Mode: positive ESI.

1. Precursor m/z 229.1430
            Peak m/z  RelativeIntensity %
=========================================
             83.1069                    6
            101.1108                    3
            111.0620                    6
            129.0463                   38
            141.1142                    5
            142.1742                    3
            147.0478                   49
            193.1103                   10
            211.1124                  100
Tentative composition C12H21O4+. This scan alone may not settle the call. Much of the strong signal is not assigned to this ion. RT = 7.4 min

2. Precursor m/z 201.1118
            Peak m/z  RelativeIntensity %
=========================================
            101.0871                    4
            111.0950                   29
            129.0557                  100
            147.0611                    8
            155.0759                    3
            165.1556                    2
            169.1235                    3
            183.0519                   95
Tentative composition C10H17O4+. This scan alone may not settle the call. Much of the strong signal is not assigned to this ion. RT = 7.5 min

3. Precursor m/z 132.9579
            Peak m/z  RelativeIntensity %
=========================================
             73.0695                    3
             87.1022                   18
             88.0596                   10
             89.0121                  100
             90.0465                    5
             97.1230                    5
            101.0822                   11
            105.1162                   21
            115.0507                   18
Reads as inorganic or metal-containing ion. This scan alone may not settle the call. RT = 7.5 min

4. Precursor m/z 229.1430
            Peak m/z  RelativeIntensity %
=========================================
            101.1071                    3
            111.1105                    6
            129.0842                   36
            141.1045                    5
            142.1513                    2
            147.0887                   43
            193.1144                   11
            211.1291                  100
Tentative composition C12H21O4+. This scan alone may not settle the call. RT = 7.5 min

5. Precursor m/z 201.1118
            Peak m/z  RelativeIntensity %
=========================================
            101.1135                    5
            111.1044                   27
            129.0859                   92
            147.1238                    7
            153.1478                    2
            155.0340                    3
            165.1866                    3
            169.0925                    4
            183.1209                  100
Tentative composition C10H17O4+. This scan alone may not settle the call. Much of the strong signal is not assigned to this ion. RT = 7.5 min

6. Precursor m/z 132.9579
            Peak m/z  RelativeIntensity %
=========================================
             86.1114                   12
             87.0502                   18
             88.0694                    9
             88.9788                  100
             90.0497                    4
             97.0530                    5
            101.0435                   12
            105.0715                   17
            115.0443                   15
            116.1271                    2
Reads as inorganic or metal-containing ion. This scan alone may not settle the call. RT = 7.5 min

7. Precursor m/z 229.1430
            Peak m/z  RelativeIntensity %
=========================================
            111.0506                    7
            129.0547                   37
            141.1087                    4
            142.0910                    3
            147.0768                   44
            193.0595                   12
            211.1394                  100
Tentative composition C12H21O4+. This scan alone may not settle the call. Much of the strong signal is not assigned to this ion. RT = 7.5 min

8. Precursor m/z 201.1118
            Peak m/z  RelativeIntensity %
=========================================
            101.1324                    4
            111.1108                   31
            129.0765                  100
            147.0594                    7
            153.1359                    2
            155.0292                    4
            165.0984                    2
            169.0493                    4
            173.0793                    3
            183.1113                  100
Tentative composition C10H17O4+. This scan alone may not settle the call. Much of the strong signal is not assigned to this ion. RT = 7.5 min

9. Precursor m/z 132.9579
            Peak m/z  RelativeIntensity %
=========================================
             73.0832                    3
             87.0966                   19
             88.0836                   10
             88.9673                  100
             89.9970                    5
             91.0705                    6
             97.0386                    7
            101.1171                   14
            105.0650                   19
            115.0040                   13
Reads as inorganic or metal-containing ion. This scan alone may not settle the call. RT = 7.5 min

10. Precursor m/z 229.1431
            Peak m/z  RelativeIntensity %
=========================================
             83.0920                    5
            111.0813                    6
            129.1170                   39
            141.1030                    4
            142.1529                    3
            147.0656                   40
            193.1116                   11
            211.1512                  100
The ion is C12H21O4+. This scan alone may not settle the call. Much of the strong signal is not assigned to this ion. RT = 7.5 min

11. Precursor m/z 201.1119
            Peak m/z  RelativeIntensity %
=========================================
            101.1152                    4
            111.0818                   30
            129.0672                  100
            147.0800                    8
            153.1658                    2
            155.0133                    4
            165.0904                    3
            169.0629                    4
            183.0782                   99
Tentative composition C10H17O4+. This scan alone may not settle the call. Much of the strong signal is not assigned to this ion. RT = 7.5 min

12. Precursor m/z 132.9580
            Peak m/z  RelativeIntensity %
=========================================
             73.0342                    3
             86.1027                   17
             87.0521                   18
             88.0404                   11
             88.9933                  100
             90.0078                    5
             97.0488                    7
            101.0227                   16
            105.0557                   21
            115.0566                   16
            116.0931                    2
Reads as inorganic or metal-containing ion. This scan alone may not settle the call. RT = 7.5 min

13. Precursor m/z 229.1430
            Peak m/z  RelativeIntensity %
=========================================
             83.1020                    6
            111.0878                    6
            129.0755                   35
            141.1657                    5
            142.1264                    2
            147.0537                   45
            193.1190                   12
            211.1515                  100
The ion is C12H21O4+. This scan alone may not settle the call. Much of the strong signal is not assigned to this ion. RT = 7.5 min

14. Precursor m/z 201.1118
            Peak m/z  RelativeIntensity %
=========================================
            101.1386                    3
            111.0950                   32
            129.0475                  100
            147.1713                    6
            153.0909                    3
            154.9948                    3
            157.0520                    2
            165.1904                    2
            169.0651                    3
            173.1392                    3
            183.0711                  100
Tentative composition C10H17O4+. This scan alone may not settle the call. Much of the strong signal is not assigned to this ion. RT = 7.5 min

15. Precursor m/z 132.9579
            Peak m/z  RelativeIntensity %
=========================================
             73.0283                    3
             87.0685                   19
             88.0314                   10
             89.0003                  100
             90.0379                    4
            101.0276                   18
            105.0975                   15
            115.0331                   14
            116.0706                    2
Reads as inorganic or metal-containing ion. This scan alone may not settle the call. RT = 7.5 min

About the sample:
MS platform: LTQ Orbitrap Velos (Thermo Scientific)
Run details: run type: pooled QC
Dataset: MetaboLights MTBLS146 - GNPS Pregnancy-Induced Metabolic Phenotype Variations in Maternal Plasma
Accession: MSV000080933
